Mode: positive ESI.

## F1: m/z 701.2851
MINOR (up to 15%): 89.0606 412.2856 666.3134 95.0864 [C7H11+] 209.1175 [C12H17O3+] 57.0709 [C4H9+] 85.1021 [C6H13+] 169.0232 71.0865 [C5H11+] 83.0864 [C6H11+] 337.2535 69.0708 [C5H9+] 100.1130 87.0449 [C4H7O2+] 229.0807 109.1019 [C8H13+] 135.0806 [C9H11O+] 97.1018 [C7H13+] 485.3262 81.0706 [C6H9+] 67.0554 [C5H7+] 187.0344 413.2868 121.1017 [C9H13+] 170.0271 73.0659 [C4H9O+] 135.1169 [C10H15+] 105.0707 [C8H9+] 59.0503 [C3H7O+] 210.1215 266.2850 230.0842. MODERATE (15 to 50%): 665.3101 [C39H46NaO8+ loss of HCl] 339.2901 313.2735 [C19H37O3+]. MAJOR (over 50%): 701.2845 [C39H47ClNaO8+ (precursor)].
Interpretation: Ion formula probably C39H47ClNaO8+. Estimated probability 0.58. Eluted at 13.4 min.

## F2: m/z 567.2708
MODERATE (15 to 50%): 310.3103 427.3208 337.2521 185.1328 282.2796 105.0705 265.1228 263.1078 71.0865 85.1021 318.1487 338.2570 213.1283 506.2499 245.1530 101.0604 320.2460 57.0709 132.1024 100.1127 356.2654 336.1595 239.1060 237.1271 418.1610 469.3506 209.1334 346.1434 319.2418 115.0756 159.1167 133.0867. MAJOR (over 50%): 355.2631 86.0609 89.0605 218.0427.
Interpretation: By mass alone: 159.1167 C12H15+, 133.0867 C6H13O3+, 105.0705 C8H9+, 101.0604 C5H9O2+, 100.1127 C6H14N+, 89.0605 C4H9O2+, 86.0609 C4H8NO+, 85.1021 C6H13+, 71.0865 C5H11+, 57.0709 C4H9+. Commonly read as 133.0867 (polyethylene glycol unit), 89.0605 (polyethylene glycol unit), though other structures fit. Formula: undetermined. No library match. Eluted at 13.5 min.

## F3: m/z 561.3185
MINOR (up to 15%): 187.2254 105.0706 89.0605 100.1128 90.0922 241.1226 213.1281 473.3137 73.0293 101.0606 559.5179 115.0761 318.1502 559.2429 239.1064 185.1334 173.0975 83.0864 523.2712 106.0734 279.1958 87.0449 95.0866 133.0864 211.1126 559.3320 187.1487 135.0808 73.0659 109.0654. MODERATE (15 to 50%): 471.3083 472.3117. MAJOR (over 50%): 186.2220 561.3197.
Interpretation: Ion formula probably C30H50KO7+. Another ion of the same compound would help confirm this. Eluted at 13.5 min.

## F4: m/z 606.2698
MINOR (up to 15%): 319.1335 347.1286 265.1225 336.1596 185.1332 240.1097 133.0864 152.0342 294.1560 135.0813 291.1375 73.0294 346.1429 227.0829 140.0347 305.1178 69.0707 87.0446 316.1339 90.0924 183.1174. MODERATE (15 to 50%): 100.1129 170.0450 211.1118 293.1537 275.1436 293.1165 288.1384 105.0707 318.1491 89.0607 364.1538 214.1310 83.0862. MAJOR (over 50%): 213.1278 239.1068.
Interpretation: By mass alone: 140.0347 C6H6NO3+, 135.0813 C9H11O+, 105.0707 C8H9+, 100.1129 C6H14N+, 90.0924 C4H12NO+, 89.0607 C4H9O2+, 87.0446 C4H7O2+, 83.0862 C6H11+, 73.0294 C3H5O2+, 69.0707 C5H9+. Commonly read as 89.0607 (polyethylene glycol unit), though other structures fit. Tentative formulas, best first: C34H40NO9+ (96% of fragment height). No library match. Eluted at 13.5 min.

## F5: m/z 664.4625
MINOR (up to 15%): 177.1125 [C8H17O4+] 147.0807 [C10H11O+] 100.1129 496.2697 143.0934 551.3245 278.2192 234.1949 149.0962 [C10H13O+] 439.2017 126.0668 209.1172 [C12H17O3+] 134.0897 131.0705 73.0293 90.0639 259.2063 73.0656 191.1067 175.0967 552.3272 135.0817 440.2046. MODERATE (15 to 50%): 277.2162 [C18H29O2+] 57.0710 [C4H9+] 233.1900 [C16H25O+] 87.0449 [C4H7O2+] 495.2655 121.0653 [C8H9O+] 165.0912 [C10H13O2+]. MAJOR (over 50%): 89.0606 [C4H9O2+] 133.0864 [C6H13O3+].
Interpretation: [M+NH4]+ of C34H62O11; best candidate, uncertain: Oxtoxynol-10, CC(C)(C)CC(C)(C)c1ccc(OCCOCCOCCOCCOCCOCCOCCOCCOCCOCCO)cc1. Likely class: Benzene and substituted derivatives. Estimated probability 0.51. Eluted at 13.6 min.
Possible structures for C34H62O11 [M+NH4]+ (probability): Oxtoxynol-10, CC(C)(C)CC(C)(C)c1ccc(OCCOCCOCCOCCOCCOCCOCCOCCOCCOCCO)cc1 51% | CCCCCCCCc1ccc(OCCOCCOCCOCCOCCOCCOCCOCCOCCOCCO)cc1 8% | other 41%

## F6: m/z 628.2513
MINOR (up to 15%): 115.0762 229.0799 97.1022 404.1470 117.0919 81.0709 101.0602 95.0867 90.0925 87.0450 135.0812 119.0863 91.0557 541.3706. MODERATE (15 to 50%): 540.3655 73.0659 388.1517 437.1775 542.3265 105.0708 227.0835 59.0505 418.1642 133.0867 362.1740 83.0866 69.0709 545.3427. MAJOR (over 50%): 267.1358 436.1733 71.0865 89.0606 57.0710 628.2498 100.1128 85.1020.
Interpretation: By mass alone: 135.0812 C9H11O+, 133.0867 C6H13O3+, 119.0863 C9H11+, 117.0919 C6H13O2+, 115.0762 C6H11O2+, 105.0708 C8H9+, 101.0602 C5H9O2+, 100.1128 C6H14N+, 97.1022 C7H13+, 95.0867 C7H11+, 90.0925 C4H12NO+, 89.0606 C4H9O2+, 87.0450 C4H7O2+, 85.1020 C6H13+, 83.0866 C6H11+, 81.0709 C6H9+, 73.0659 C4H9O+, 71.0865 C5H11+, 69.0709 C5H9+, 57.0710 C4H9+. Commonly read as 133.0867 (polyethylene glycol unit), 89.0606 (polyethylene glycol unit), though other structures fit. Formula: undetermined. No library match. Eluted at 13.6 min.

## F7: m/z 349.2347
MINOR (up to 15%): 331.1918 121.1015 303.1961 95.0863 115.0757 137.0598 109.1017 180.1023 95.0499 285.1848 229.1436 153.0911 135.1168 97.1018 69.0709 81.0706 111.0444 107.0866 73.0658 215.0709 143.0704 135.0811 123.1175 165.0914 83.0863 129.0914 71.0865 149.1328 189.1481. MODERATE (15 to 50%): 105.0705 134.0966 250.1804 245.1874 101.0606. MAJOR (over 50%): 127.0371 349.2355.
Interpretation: By mass alone: 135.1168 C10H15+, 134.0966 C9H12N+, 121.1015 C9H13+, 109.1017 C8H13+, 105.0705 C8H9+, 101.0606 C5H9O2+, 97.1018 C7H13+, 95.0863 C7H11+, 95.0499 C6H7O+, 81.0706 C6H9+, 69.0709 C5H9+. Formula: undetermined. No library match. Eluted at 13.6 min.

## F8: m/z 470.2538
MINOR (up to 15%): 336.1609 [C21H22NO3+ loss of C6H14O3] 89.0605 214.1312 170.0448 [C7H8NO4+] 355.2631 [C24H35O2+ loss of C3HNO4] 240.1102 173.0960 [C12H13O+] 338.1451 57.0708 [C4H9+] 85.0291 [C4H5O2+] 229.0802 295.1331 [C19H19O3+ loss of C8H17NO3] 101.0602 [C5H9O2+] 212.1161 364.1545 183.1170 [C14H15+] 71.0866 [C5H11+] 141.0915 [C8H13O2+] 356.2667 227.0835 409.0923 337.1382 451.4627 298.1447 [C18H20NO3+ loss of C9H16O3] 380.3908. MODERATE (15 to 50%): 239.1070 [C16H15O2+] 211.1127 [C15H15O+] 115.0758 [C6H11O2+] 100.1129 [C6H14N+] 127.0395 [C6H7O3+] 185.1328 [C14H17+] 105.0704 [C8H9+] 293.1530 [C20H21O2+ loss of C7H15NO4] 318.1494 135.0810 [C9H11O+]. MAJOR (over 50%): 213.1278 [C15H17O+].
Interpretation: Ion formula probably C27H36NO6+. This spectrum alone may not be enough to confirm it. Estimated probability 0.62. Eluted at 13.6 min.

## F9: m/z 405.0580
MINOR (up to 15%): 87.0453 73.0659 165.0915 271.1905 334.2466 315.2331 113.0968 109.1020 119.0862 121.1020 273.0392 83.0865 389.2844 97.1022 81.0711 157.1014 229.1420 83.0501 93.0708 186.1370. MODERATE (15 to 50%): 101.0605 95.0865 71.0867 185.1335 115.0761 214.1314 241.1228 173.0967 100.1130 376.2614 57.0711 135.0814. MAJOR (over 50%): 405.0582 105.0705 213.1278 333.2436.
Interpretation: By mass alone: 157.1014 C12H13+, 135.0814 C9H11O+, 121.1020 C9H13+, 119.0862 C9H11+, 115.0761 C6H11O2+, 113.0968 C7H13O+, 109.1020 C8H13+, 105.0705 C8H9+, 101.0605 C5H9O2+, 100.1130 C6H14N+, 97.1022 C7H13+, 95.0865 C7H11+, 93.0708 C7H9+, 87.0453 C4H7O2+, 83.0865 C6H11+, 83.0501 C5H7O+, 81.0711 C6H9+, 73.0659 C4H9O+, 71.0867 C5H11+. Formula: undetermined. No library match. Eluted at 13.6 min.

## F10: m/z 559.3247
MINOR (up to 15%): 186.2223 211.1120 [C15H15O+] 239.1068 [C16H15O2+] 213.1276 [C15H17O+] 105.0684 524.2709 473.3151 559.3260 [C30H48NaO8+ (precursor)] 90.0903 175.1233 100.1108 241.1222 229.0777 336.1598. MODERATE (15 to 50%): 472.3116 523.2676. MAJOR (over 50%): 471.3082 [C27H44NaO5+ loss of C3H4O3].
Interpretation: Ion formula probably C30H48NaO8+. Another ion of the same compound would help confirm this. Estimated probability 0.63. Eluted at 13.6 min.

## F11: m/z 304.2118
MINOR (up to 15%): 101.0606 [C5H9O2+] 57.0710 [C4H9+] 145.1020 [C11H13+ loss of C4H17NO5] 83.0501 [C5H7O+] 55.0554 [C4H7+] 93.0706 [C7H9+] 205.1227 [C13H17O2+ loss of C2H13NO3] 165.0916 [C10H13O2+ loss of C5H17NO3] 69.0711 [C5H9+] 245.1541 120.0815 157.0867 [C8H13O3+ loss of C7H17NO2] 201.0914 73.0660 [C4H9O+] 111.1173 [C8H15+ loss of C7H15NO5] 98.1057 130.0954 71.0503 [C4H7O+] 262.1283 85.0656 [C5H9O+] 95.0865 146.0538 261.1231 226.8937 106.0741. MODERATE (15 to 50%): 145.0499 [C6H9O4+ loss of C9H21NO] 71.0866 [C5H11+] 139.0758 [C8H11O2+ loss of C7H19NO3] 99.0448 [C5H7O2+] 111.0811 [C7H11O+ loss of C8H19NO4] 83.0865 [C6H11+] 113.0602 [C6H9O2+ loss of C9H21NO3] 173.0963 [C12H13O+ loss of C3H17NO4]. MAJOR (over 50%): 105.0706 [C8H9+ loss of C7H21NO5] 97.1019 [C7H13+] 129.0915 [C7H13O2+ loss of C8H17NO3].
Interpretation: Ion C15H30NO5+, likely [M+NH4]+ of C15H26O5; structure open. Estimated probability 0.77. Eluted at 13.6 min.

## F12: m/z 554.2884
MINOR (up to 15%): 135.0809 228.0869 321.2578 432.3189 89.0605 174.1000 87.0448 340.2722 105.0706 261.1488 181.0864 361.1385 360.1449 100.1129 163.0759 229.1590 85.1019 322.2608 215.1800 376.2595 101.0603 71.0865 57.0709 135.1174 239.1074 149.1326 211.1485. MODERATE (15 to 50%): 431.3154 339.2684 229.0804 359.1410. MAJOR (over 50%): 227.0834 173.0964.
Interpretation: By mass alone: 105.0706 C8H9+, 89.0605 C4H9O2+, 87.0448 C4H7O2+. Formula: undetermined. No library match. Eluted at 13.6 min.

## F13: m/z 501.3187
MINOR (up to 15%): 89.0606 397.2716 [C24H38NaO3+ loss of C4H8O3] 100.1127 133.0869 337.2514 [C22H34NaO+ loss of C6H12O5] 213.1275 [C15H17O+] 412.2846 239.1066 [C16H15O2+] 211.1121 [C15H15O+] 135.0806 [C9H11O+] 71.0866 [C5H11+] 73.0293 [C3H5O2+] 95.0862 [C7H11+] 119.0858 [C9H11+] 159.1164 109.1014 196.0610 117.0551 115.0758 59.0503 106.0737 101.0603 177.1125 107.0861 355.2640 431.2748 87.0450 81.0708 415.2702 69.0709 356.2685 241.1211. MODERATE (15 to 50%): 105.0706 [C8H9+] 414.2695. MAJOR (over 50%): 501.3182 [C28H46NaO6+ (precursor)] 413.2662 [C24H38NaO4+ loss of C4H8O2].
Interpretation: Ion formula probably C28H46NaO6+. Another ion of the same compound would help confirm this. Estimated probability 0.61. Eluted at 13.6 min.

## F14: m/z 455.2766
MINOR (up to 15%): 240.1101 211.1119 [C15H15O+] 227.0831 167.1069 [C10H15O2+] 89.0605 135.0810 [C9H11O+] 115.0758 [C6H11O2+] 183.1176 [C14H15+] 71.0866 [C5H11+] 257.1172 313.2741 [C19H37O3+ loss of C7H3NaO2] 185.1329 [C14H17+] 229.0806 385.0542 95.0863 57.0709 268.1321 214.1312 83.0862 133.0863 169.0226 87.0446 121.0651 109.1018 376.1525 168.0290 187.0334. MODERATE (15 to 50%): 213.1275 [C15H17O+] 105.0705 [C8H9+] 100.1127 396.2592 101.0605 [C5H9O2+] 167.0255. MAJOR (over 50%): 395.2559 [C24H36NaO3+ loss of C2H4O2] 455.2768 [C26H40NaO5+ (precursor)] 239.1064.
Interpretation: Ion C26H40NaO5+, likely [M+Na]+ of C26H40O5; structure open. Estimated probability 0.75. Eluted at 13.7 min.

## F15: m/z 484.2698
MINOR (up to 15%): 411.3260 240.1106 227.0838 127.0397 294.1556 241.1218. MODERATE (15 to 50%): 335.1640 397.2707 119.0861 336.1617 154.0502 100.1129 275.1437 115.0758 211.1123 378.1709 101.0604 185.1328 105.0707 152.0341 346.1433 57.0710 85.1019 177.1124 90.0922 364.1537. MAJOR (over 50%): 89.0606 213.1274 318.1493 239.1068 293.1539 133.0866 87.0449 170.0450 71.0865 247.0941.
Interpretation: By mass alone: 133.0866 C6H13O3+, 127.0397 C6H7O3+, 119.0861 C9H11+, 105.0707 C8H9+, 101.0604 C5H9O2+, 100.1129 C6H14N+, 90.0922 C4H12NO+, 89.0606 C4H9O2+, 87.0449 C4H7O2+, 85.1019 C6H13+, 71.0865 C5H11+, 57.0710 C4H9+. Commonly read as 133.0866 (polyethylene glycol unit), 89.0606 (polyethylene glycol unit), though other structures fit. Formula: undetermined. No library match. Eluted at 13.7 min.

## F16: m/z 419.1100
MINOR (up to 15%): 97.1022 [C7H13+] 101.0604 [C5H9O2+] 115.0760 [C6H11O2+] 89.0606 [C4H9O2+] 135.0809 [C9H11O+] 377.2603 173.1173 173.0972 [C12H13O+] 83.0866 [C6H11+] 328.1331 109.1017 [C8H13+] 187.0370 [C9H8NaO3+] 81.0710 [C6H9+] 135.1171 [C10H15+] 121.1016 [C9H13+] 121.0654 [C8H9O+] 73.0658 [C4H9O+] 55.0553 [C4H7+] 150.0275 129.0192 [C5H5O4+] 129.0552 [C6H9O3+] 95.0860 119.0867 272.3080 125.0968 59.9879. MODERATE (15 to 50%): 71.0865 [C5H11+] 149.0236 [C8H5O3+] 100.1128 57.0710 [C4H9+] 85.1021 [C6H13+] 105.0704 [C8H9+]. MAJOR (over 50%): 419.1104 [C22H20NaO7+ (precursor)] 376.2595.
Interpretation: Ion C22H20NaO7+, likely [M+Na]+ of C22H20O7; structure open. Another ion of the same compound would help confirm this. Estimated probability 0.78. Eluted at 13.7 min.

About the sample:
Species: Fusarium fujikuroi
Acquired on: Q Exactive
Run details: material: culture extract; treatment: unconditioned medium control; medium: low-nitrogen ICI medium (6 mM NH4NO3)
Dataset: Fusarium
Tags: Co-Culture 10% ICI 100% ICI
Accession: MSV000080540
